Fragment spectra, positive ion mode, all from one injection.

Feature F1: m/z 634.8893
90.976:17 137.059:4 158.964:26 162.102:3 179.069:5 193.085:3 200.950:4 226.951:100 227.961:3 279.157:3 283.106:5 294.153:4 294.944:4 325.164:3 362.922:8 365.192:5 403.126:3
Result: Reads as inorganic or metal-containing ion. Confidence 0.80. It comes off at 783 s.

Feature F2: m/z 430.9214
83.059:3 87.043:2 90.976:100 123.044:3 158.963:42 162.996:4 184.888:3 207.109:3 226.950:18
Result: Reads as inorganic or metal-containing ion. Confidence 0.80. It comes off at 784 s.

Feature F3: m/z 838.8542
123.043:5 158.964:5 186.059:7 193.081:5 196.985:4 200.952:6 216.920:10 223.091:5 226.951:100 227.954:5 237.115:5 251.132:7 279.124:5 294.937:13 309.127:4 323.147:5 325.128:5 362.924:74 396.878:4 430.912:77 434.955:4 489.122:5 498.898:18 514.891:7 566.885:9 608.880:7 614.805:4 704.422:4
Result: Reads as salt cluster ion (C12H8O20F6Na11+). Confidence 0.89. It comes off at 776 s.

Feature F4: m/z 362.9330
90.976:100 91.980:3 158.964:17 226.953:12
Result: Reads as salt cluster ion (C2H9O10SNa6+). Confidence 0.97. It comes off at 791 s.

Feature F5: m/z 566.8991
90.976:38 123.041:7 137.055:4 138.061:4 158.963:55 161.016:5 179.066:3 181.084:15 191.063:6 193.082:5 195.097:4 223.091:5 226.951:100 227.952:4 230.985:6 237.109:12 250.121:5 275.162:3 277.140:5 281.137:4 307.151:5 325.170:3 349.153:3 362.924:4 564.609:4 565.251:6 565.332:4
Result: Reads as inorganic or metal-containing ion. Confidence 0.80. It comes off at 761 s.

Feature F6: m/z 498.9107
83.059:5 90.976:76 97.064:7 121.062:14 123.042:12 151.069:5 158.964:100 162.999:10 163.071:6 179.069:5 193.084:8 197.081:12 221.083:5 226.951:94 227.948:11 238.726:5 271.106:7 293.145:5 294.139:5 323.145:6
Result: Reads as inorganic or metal-containing ion. Confidence 0.80. It comes off at 777 s.

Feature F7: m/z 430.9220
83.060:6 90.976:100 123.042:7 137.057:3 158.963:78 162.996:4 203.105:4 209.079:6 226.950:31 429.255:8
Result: Reads as inorganic or metal-containing ion. Confidence 0.80. It comes off at 754 s.

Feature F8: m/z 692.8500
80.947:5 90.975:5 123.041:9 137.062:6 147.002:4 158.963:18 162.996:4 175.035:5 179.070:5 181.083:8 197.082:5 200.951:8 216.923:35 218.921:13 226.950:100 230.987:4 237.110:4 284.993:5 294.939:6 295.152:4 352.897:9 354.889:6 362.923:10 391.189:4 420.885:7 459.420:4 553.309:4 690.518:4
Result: Reads as inorganic or metal-containing ion. Confidence 0.80. It comes off at 731 s.

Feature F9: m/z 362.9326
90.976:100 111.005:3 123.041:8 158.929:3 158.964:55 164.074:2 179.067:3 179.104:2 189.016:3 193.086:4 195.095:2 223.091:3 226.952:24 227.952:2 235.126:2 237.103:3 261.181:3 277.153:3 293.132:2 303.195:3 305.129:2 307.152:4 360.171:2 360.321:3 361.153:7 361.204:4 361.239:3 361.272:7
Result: Reads as salt cluster ion (C2H9O10SNa6+). Confidence 0.97. It comes off at 730 s.

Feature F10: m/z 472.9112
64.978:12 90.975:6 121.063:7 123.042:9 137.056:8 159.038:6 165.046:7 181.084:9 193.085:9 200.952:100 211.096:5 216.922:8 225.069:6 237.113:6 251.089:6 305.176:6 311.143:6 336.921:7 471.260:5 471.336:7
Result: Reads as inorganic or metal-containing ion. This scan alone may not settle the call. Confidence 0.76. It comes off at 746 s.

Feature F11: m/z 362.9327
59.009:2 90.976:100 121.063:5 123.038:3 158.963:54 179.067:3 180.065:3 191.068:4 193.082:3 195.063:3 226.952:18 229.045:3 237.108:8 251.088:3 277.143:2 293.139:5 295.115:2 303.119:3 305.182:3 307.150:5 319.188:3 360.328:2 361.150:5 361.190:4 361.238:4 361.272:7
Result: Reads as salt cluster ion (C2H9O10SNa6+). Confidence 0.97. It comes off at 760 s.

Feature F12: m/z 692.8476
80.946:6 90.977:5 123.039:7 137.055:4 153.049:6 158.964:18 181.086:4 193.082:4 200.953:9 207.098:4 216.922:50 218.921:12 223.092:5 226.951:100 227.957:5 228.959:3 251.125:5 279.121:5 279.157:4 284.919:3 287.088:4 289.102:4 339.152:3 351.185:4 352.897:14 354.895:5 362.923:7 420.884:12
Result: Reads as inorganic or metal-containing ion. Confidence 0.80. It comes off at 763 s.

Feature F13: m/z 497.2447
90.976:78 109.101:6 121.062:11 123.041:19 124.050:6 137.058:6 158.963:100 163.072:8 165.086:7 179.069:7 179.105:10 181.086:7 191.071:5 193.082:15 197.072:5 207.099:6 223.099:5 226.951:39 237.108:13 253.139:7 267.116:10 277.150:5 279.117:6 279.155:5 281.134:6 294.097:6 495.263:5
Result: Reads as magnesium adduct ion (MgC18H39N3O11+). Confidence 0.54. It comes off at 748 s.

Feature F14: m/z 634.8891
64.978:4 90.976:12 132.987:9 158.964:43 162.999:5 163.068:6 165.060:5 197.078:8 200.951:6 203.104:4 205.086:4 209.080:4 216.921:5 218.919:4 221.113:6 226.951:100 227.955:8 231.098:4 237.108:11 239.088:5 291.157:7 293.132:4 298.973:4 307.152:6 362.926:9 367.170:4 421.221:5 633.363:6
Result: Reads as inorganic or metal-containing ion. Confidence 0.80. It comes off at 751 s.

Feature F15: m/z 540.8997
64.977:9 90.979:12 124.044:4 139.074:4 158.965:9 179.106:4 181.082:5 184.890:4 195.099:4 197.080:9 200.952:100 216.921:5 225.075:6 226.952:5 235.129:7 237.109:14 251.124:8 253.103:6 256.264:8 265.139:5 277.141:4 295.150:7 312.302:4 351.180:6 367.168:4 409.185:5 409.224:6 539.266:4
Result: Reads as inorganic or metal-containing ion. This scan alone may not settle the call. Confidence 0.63. It comes off at 779 s.

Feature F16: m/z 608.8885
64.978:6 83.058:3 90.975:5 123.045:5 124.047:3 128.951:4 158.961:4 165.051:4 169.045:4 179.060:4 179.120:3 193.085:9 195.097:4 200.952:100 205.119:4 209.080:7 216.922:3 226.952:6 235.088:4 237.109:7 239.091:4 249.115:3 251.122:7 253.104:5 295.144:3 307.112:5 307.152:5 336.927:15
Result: Reads as inorganic or metal-containing ion. This scan alone may not settle the call. Confidence 0.78. It comes off at 759 s.

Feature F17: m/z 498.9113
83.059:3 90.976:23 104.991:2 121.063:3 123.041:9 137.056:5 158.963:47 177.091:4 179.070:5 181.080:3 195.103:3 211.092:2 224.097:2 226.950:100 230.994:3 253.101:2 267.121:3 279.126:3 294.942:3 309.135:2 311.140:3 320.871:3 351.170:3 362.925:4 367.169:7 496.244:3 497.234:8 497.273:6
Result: Reads as inorganic or metal-containing ion. This scan alone may not settle the call. Confidence 0.77. It comes off at 747 s.

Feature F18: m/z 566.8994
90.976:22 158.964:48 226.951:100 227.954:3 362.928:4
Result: Reads as inorganic or metal-containing ion. Confidence 0.80. It comes off at 790 s.

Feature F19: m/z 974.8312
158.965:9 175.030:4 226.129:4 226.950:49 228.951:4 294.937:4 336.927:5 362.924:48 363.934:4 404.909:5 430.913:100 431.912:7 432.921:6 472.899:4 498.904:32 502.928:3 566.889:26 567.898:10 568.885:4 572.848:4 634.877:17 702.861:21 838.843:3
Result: Reads as salt cluster ion (C14H14O28Na15+). Confidence 0.65. It comes off at 789 s.

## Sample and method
Acquired on: maXis
Sample metadata: run type: blank
Study: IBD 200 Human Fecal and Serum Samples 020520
